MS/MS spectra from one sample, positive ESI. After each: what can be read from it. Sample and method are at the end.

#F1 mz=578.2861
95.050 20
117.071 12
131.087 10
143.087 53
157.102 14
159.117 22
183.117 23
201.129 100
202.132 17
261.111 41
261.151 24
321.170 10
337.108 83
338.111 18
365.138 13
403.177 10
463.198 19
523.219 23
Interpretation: Best ion formula, uncertain: C26H44NO13+. This scan alone may not settle the call. Confidence 0.58. Eluted at 5.1 min.
Peak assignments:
  463.198: C24H31O9+ (C2H13NO4 lost)
  403.177: C15H31O12+ (C11H13NO lost)
  321.170: C18H25O5+
  261.111: C15H17O4+
  201.129: C14H17O+
  183.117: C14H15+
  159.117: C12H15+
  157.102: C12H13+
  143.087: C11H11+
  131.087: C10H11+
  117.071: C9H9+
  95.050: C6H7O+

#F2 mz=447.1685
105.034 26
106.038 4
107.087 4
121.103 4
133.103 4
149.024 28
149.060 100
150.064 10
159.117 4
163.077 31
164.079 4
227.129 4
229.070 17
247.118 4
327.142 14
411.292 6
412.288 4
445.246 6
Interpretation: Best ion formula, uncertain: C23H27O9+. Confidence 0.61. Eluted at 5.2 min.
Peak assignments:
  327.142: C16H23O7+ (C7H4O2 lost)
  229.070: C10H13O6+
  227.129: C12H19O4+
  163.077: C10H11O2+
  159.117: C12H15+
  149.060: C9H9O2+
  149.024: C8H5O3+
  121.103: C9H13+
  105.034: C7H5O+
Chance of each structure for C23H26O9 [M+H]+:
  O=C(OCCOCCOCCOCCOC(=O)c1ccccc1C(=O)O)c1ccccc1 (in silico), p=0.15
  none of these, p=0.85

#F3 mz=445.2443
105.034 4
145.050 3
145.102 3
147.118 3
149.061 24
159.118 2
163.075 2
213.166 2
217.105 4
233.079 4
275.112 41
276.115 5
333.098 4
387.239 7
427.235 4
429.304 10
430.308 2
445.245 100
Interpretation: Best ion formula, uncertain: C20H38NaO9+. Another ion of the same compound would help confirm this. Confidence 0.50. Eluted at 5.1 min.
Peak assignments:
  445.245: precursor
  427.235: C20H36NaO8+ (H2O lost)
  213.166: C16H21+
  163.075: C10H11O2+
  159.118: C12H15+
  149.061: C9H9O2+
  147.118: C11H15+
  145.102: C11H13+
  145.050: C6H9O4+
  105.034: C7H5O+

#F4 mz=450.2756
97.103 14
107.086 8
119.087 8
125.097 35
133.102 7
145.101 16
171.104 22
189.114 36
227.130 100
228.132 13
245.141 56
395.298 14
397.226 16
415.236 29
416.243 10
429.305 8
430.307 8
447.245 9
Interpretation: Ion formula C21H40NO9+; adduct and structure open. This scan alone may not settle the call. Confidence 0.92. Eluted at 4.9 min.
Peak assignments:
  415.236: C21H35O8+ (H2O + NH3 lost)
  397.226: C21H33O7+ (2 H2O + NH3 lost)
  145.101: C11H13+
  133.102: C10H13+
  125.097: C8H13O+
  107.086: C8H11+
  97.103: C7H13+

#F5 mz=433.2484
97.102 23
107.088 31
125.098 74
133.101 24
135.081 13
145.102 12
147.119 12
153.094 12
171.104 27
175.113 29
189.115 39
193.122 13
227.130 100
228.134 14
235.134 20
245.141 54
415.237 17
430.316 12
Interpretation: Reads as magnesium adduct ion (MgC18H39N3O5S+). Confidence 0.54. Eluted at 4.9 min.

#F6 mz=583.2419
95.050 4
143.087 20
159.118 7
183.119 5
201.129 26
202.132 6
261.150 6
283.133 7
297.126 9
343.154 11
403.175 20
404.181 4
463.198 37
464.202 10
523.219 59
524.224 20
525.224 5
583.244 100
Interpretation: Best ion formula, uncertain: C28H39O13+. This scan alone may not settle the call. Confidence 0.76. Eluted at 5.1 min.
Peak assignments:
  583.244: precursor
  523.219: C26H35O11+ (C2H4O2 lost)
  463.198: C24H31O9+ (C4H8O4 lost)
  403.175: C22H27O7+ (C6H12O6 lost)
  343.154: C20H23O5+
  297.126: C22H17O+
  283.133: C18H19O3+
  261.150: C16H21O3+
  201.129: C14H17O+
  183.119: C14H15+
  159.118: C12H15+
  143.087: C11H11+
  95.050: C6H7O+

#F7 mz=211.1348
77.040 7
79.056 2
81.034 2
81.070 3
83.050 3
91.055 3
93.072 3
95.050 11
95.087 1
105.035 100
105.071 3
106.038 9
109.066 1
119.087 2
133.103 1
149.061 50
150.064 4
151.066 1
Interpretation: Likely formula C12H18O3 ([M+H]+, ion C12H19O3+). This scan alone may not settle the call. Confidence 0.72. Eluted at 4.9 min.
Peak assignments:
  149.061: C9H9O2+ (C3H10O lost)
  105.035: C7H5O+ (C5H14O2 lost)
  95.050: C6H7O+ (C6H12O2 lost)
  77.040: C6H5+ (C6H14O3 lost)

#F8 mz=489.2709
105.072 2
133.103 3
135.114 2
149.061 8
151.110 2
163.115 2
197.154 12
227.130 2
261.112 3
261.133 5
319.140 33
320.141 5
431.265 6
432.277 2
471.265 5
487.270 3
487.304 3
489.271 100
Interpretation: Likely formula C22H42O10 ([M+Na]+, ion C22H42NaO10+). This scan alone may not settle the call. Confidence 0.72. Eluted at 5.1 min.
Peak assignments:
  489.271: precursor
  227.130: C12H19O4+
  197.154: C12H21O2+
  149.061: C9H9O2+
  133.103: C10H13+

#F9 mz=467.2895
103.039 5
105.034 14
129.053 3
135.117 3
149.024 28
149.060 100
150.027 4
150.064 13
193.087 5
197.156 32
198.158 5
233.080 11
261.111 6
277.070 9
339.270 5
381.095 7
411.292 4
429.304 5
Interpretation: Best ion formula, uncertain: C22H43O10+. Another ion of the same compound would help confirm this. Confidence 0.71. Eluted at 5.1 min.
Peak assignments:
  233.080: C13H13O4+
  197.156: C12H21O2+
  193.087: C11H13O3+
  149.060: C9H9O2+
  149.024: C8H5O3+
  105.034: C7H5O+
  103.039: C4H7O3+

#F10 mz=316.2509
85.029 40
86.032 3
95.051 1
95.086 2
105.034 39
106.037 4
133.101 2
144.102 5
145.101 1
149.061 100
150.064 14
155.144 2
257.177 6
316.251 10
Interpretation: Best ion formula, uncertain: C17H34NO4+. Confidence 0.69. Eluted at 5.0 min.
Peak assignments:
  316.251: precursor
  257.177: C14H25O4+ (C3H9N lost)
  149.061: C9H9O2+ (C8H25NO2 lost)
  144.102: C7H14NO2+ (C10H20O2 lost)
  105.034: C7H5O+
  85.029: C4H5O2+

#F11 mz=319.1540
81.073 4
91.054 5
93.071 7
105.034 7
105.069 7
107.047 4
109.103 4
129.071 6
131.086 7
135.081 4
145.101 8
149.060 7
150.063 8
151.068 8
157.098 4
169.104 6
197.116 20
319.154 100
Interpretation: Likely formula C16H24O5 ([M+Na]+, ion C16H24NaO5+). This scan alone may not settle the call. Confidence 0.83. Eluted at 5.1 min.
Peak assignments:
  319.154: precursor
  149.060: C9H9O2+ (C7H15NaO3 lost)
  145.101: C11H13+ (C5H11NaO5 lost)
  135.081: C9H11O+ (C7H13NaO4 lost)
  131.086: C10H11+ (C6H13NaO5 lost)
  129.071: C10H9+ (C6H15NaO5 lost)
  109.103: C8H13+
  107.047: C5H8NaO+
  105.034: C7H5O+
  93.071: C7H9+
Chance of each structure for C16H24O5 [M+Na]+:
  2-[2-(2-propoxyethoxy)ethoxy]ethyl benzoate, CCCOCCOCCOCCOC(=O)c1ccccc1 (in silico), p=0.11
  2-[2-(2-propan-2-yloxyethoxy)ethoxy]ethyl benzoate, CC(C)OCCOCCOCCOC(=O)c1ccccc1, p=0.10
  none of these, p=0.79

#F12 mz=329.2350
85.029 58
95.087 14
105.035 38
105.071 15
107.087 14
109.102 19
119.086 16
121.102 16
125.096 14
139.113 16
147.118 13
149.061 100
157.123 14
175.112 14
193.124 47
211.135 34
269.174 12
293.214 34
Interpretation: Tentatively the lipid FA 18:2;O3 (C18H32O5, [M+H]+). Confidence 0.57. Eluted at 5.0 min.
Peak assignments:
  293.214: C18H29O3+ (2 H2O lost)
  269.174: C15H25O4+ (C3H8O lost)
  211.135: C12H19O3+ (C6H14O2 lost)
  175.112: C12H15O+ (C6H18O4 lost)
  157.123: C9H17O2+ (C9H16O3 lost)
  149.061: C9H9O2+ (C9H24O3 lost)
  147.118: C11H15+ (C7H18O5 lost)
  139.113: C9H15O+ (C9H18O4 lost)
  125.096: C8H13O+
  121.102: C9H13+
  119.086: C9H11+
  109.102: C8H13+
  107.087: C8H11+
  105.071: C8H9+
  105.035: C7H5O+
  95.087: C7H11+
  85.029: C4H5O2+

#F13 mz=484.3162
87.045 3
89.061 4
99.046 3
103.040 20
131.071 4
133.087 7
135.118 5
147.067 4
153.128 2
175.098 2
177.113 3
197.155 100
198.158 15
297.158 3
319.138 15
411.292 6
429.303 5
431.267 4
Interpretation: Likely formula C22H42O10 ([M+NH4]+, ion C22H46NO10+). This scan alone may not settle the call. Confidence 0.76. Eluted at 5.1 min.
Peak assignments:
  431.267: C22H39O8+ (2 H2O + NH3 lost)
  411.292: C20H43O8+ (C2H3NO2 lost)
  197.155: C12H21O2+
  135.118: C10H15+
  133.087: C6H13O3+
  103.040: C4H7O3+
  89.061: C4H9O2+

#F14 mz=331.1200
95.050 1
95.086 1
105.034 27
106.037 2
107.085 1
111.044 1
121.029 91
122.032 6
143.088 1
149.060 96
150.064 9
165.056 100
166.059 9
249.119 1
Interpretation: Likely formula C18H18O6 ([M+H]+, ion C18H19O6+). This scan alone may not settle the call. Confidence 0.91. Eluted at 5.2 min.
Peak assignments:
  165.056: C9H9O3+ (C9H10O3 lost)
  149.060: C9H9O2+ (C9H10O4 lost)
  121.029: C7H5O2+
  105.034: C7H5O+
Chance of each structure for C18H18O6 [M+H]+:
  O=C(OCCOCCOC(=O)c1ccc(O)cc1)c1ccccc1 (in silico), p=0.15
  O=C(OCCOCCOC(=O)c1ccccc1O)c1ccccc1 (in silico), p=0.06
  none of these, p=0.79

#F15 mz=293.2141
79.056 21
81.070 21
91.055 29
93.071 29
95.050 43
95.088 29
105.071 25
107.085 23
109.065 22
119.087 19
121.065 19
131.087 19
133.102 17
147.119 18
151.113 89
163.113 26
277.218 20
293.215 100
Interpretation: Tentative formulas, best first: C18H29O3+, score 0.61. If C18H29O3+: fragment formulas: 163.113 C11H15O+, 151.113 C10H15O+, 133.102 C10H13+, 131.087 C10H11+, 121.065 C8H9O+, 119.087 C9H11+, 109.065 C7H9O+, 107.085 C8H11+, 105.071 C8H9+, 95.050 C6H7O+, 93.071 C7H9+, 91.055 C7H7+, 81.070 C6H9+, 79.056 C6H7+. Eluted at 4.9 min.

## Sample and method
Species: Homo sapiens
Instrument: maXis
Preparation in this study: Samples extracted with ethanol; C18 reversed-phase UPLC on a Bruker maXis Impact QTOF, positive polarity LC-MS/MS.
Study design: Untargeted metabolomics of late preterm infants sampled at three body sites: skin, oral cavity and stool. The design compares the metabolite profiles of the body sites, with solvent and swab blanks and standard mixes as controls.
Material: feces
Method: C18 RP-UPLC maXis Impact positive mode
Clinical group: healthy late preterm infant
Tags: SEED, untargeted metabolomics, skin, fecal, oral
